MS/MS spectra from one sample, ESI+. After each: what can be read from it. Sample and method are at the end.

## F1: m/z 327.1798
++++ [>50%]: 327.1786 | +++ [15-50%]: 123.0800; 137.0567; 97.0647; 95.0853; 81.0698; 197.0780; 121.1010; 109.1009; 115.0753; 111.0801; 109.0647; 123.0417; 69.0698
Fragments with one fitting formula: 109.1009 C8H13+, 95.0853 C7H11+, 81.0698 C6H9+, 69.0698 C5H9+. The spectrum may be mixed. It comes off at 0.8 min. Collision energy 32.

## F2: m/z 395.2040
++++ [>50%]: 267.1198 [C12H20NaO5+ (loss of C7H12O2)]; 209.0777 [C9H14NaO4+ (loss of C10H18O3)]; 123.0801; 109.1011 [C8H13+]; 123.0422 [C5H8NaO2+]; 207.0988 [C10H16NaO3+ (loss of C9H16O4)]; 95.0856 [C7H11+]; 301.0015 | +++ [15-50%]: 137.0573 [C6H10NaO2+]; 97.0652 [C6H9O+]; 109.0645 [C7H9O+]; 69.0695 [C5H9+]; 179.1036 [C9H16NaO2+]; 57.0698 [C4H9+]
Likely formula C19H32O7 ([M+Na]+, ion C19H32NaO7+). The spectrum may be mixed. It comes off at 0.9 min. Collision energy 32.

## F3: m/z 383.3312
++++ [>50%]: 383.3296 [precursor] | +++ [15-50%]: 81.0698 [C6H9+] | ++ [4-15%]: 123.0800; 123.0412; 95.0853 [C7H11+]; 137.0569; 97.0646 [C6H9O+]; 109.1010 [C8H13+]; 121.1009; 295.1504; 83.0854 [C6H11+]; 179.1046; 93.0694 [C7H9+] | + [<4%]: 99.0439
Best ion formula, uncertain: C27H43O+. The spectrum may be mixed. It comes off at 1.2 min. Collision energy 32.
Ranked candidates: alfacalcidol, C=C1C(=CC=C2CCCC3(C)C2CCC3C(C)CCCC(C)C)CC(O)CC1O as [M+H-H2O]+ 0.10; Cholest-4,6-Dien-3-One, CC(C)CCCC(C)C1CCC2C3C=CC4=CC(=O)CCC4(C)C3CCC12C as [M+H]+ 0.05; CC(C=CC1CC1C)C1CCC2C3CCC4=CC(O)CCC4(C)C3CCC12C as [M+H]+ 0.03; something else 0.82

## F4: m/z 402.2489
++++ [>50%]: 97.0647 [C6H9O+]; 123.0800; 99.0437 [C5H7O2+]; 356.3507 | +++ [15-50%]: 113.0591 [C6H9O2+]; 111.0802 [C7H11O+]; 157.0851 [C8H13O3+]; 95.0851 [C7H11+]; 141.0899 [C8H13O2+]; 109.1007 [C8H13+]; 69.0696 [C5H9+]; 325.2004 [C18H29O5+ (loss of C2H7NO2)]; 121.1005; 109.0648 [C7H9O+]
Best ion formula, uncertain: C20H36NO7+. It comes off at 1.2 min. Collision energy 32.

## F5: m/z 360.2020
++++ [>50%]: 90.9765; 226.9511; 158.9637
Best ion formula, uncertain: C17H30NO7+. This ion alone may not settle the call. Much of the strong signal is not assigned to this ion. The spectrum may be mixed. It comes off at 1.3 min. Collision energy 32.

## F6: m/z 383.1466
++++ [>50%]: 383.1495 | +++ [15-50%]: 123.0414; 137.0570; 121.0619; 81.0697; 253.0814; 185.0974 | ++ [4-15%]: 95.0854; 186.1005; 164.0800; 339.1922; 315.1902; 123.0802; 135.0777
Fragments with one fitting formula: 95.0854 C7H11+, 81.0697 C6H9+. The spectrum may be mixed. It comes off at 1.3 min. Collision energy 32.

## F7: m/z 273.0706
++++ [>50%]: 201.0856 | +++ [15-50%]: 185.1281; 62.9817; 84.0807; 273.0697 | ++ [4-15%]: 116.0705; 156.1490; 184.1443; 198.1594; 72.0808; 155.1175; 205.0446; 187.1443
Fragments with one fitting formula: 116.0705 C5H10NO2+, 84.0807 C5H10N+, 72.0808 C4H10N+. The spectrum may be mixed. It comes off at 1.3 min. Collision energy 32.

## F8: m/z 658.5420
++++ [>50%]: 313.2734 [C19H37O3+] | +++ [15-50%]: 57.0699 [C4H9+]; 202.9915; 623.5084; 90.9762 | ++ [4-15%]: 226.9516; 95.0853 [C7H11+]; 81.0698 [C6H9+]; 311.2322; 71.0855 [C5H11+]; 203.9935; 67.0542 [C5H7+]; 385.2726 [C25H37O3+]; 114.8930
Best ion formula, uncertain: C41H72NO5+. It comes off at 1.4 min. Collision energy 32.

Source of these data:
Sample origin: Mus musculus
Mass spectrometer: Thermo Q Exactive HF hybrid Orbitrap
Sample: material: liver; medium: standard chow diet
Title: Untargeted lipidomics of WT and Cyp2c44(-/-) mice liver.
